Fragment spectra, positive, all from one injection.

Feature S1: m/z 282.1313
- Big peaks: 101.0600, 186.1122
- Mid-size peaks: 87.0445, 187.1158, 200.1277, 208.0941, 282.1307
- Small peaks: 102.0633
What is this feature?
By mass alone: 101.0600 C5H9O2+, 87.0445 C4H7O2+. Formula candidates: C12H21NNaO5+ (score 0.15, explains 74%). It comes off at 2.2 min.

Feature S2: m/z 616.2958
- Big peaks: 120.0809 [C8H10N+], 229.1544 [C11H21N2O3+]
- Mid-size peaks: 86.0969 [C5H12N+], 230.1576, 376.2228 [C20H30N3O4+]
- Small peaks: 116.0709 [C5H10NO2+], 229.1329 [C14H17N2O+]
Identity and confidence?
Ion C30H42N5O9+, likely [M+H]+ of C30H41N5O9; structure open. Estimated probability 0.80. It comes off at 2.2 min.
Ranked candidates for C30H41N5O9 [M+H]+: CCC(C)C(NC(=O)C1CCCN1C(=O)C(Cc1ccccc1)NC(=O)C(CCC(=O)O)NC(=O)C1CCC(=O)N1)C(=O)O (in silico) 7%; CC(C)CC(NC(=O)C1CCCN1C(=O)C(Cc1ccccc1)NC(=O)C(CCC(=O)O)NC(=O)C1CCC(=O)N1)C(=O)O (in silico) 4%; something else 89%

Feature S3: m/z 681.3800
- Big peaks: 86.0969 [C5H12N+], 354.1653 [C16H24N3O6+], 467.2500 [C22H35N4O7+]
- Mid-size peaks: 102.0552 [C4H8NO2+], 116.0706 [C5H10NO2+], 197.1283 [C10H17N2O2+], 215.1389 [C10H19N2O3+], 225.1229 [C11H17N2O3+], 439.2552, 468.2528
What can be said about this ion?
Ion C32H53N6O10+, likely [M+H]+ of C32H52N6O10; structure open. Estimated probability 0.79. It comes off at 2.2 min.

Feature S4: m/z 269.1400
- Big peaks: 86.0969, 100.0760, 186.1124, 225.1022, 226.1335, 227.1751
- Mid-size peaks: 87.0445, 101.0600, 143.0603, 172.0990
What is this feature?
Mass differences fit HNCO to 226.1335. By mass alone: 143.0603 C9H7N2+, 101.0600 C5H9O2+, 100.0760 C5H10NO+, 87.0445 C4H7O2+, 86.0969 C5H12N+. Possible markers: 86.0969 (leucine or isoleucine immonium). Formula candidates: C15H17N4O+ (score 0.29, explains 52%). It comes off at 2.2 min.

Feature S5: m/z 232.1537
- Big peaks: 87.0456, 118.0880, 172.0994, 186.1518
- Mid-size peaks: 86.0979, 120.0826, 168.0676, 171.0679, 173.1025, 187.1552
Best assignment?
Best ion formula, uncertain: C11H22NO4+. Some main peaks are unassigned, so the spectrum may be mixed. It comes off at 2.2 min.

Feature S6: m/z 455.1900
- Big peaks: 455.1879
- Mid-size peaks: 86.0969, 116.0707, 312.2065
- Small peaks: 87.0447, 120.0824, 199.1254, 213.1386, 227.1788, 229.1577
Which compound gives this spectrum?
By mass alone: 116.0707 C5H10NO2+, 87.0447 C4H7O2+, 86.0969 C5H12N+. Possible markers: 86.0969 (leucine or isoleucine immonium). It comes off at 2.2 min.

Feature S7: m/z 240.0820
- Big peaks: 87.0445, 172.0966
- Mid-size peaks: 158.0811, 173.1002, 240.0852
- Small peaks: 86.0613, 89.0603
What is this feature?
By mass alone: 87.0445 C4H7O2+. It comes off at 2.2 min.

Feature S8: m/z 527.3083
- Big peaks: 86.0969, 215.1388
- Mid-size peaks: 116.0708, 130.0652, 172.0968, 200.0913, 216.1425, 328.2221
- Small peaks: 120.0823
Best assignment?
By mass alone: 172.0968 C8H14NO3+, 130.0652 C9H8N+, 116.0708 C5H10NO2+, 86.0969 C5H12N+. Possible markers: 86.0969 (leucine or isoleucine immonium). It comes off at 2.2 min.

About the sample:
Species: Rothia sp.
Instrument: Q-Exactive
Study design: Non-targeted LC-MS/MS profiling of methanol extracts from two Rothia isolates, with an agar blank, to look at their metabolites including valinomycin. The design compares two isolates.
Preparation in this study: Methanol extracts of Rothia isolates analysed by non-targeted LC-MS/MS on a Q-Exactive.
Sample: extract: methanol; strain: isolate 4
Study: Rothia Isolates
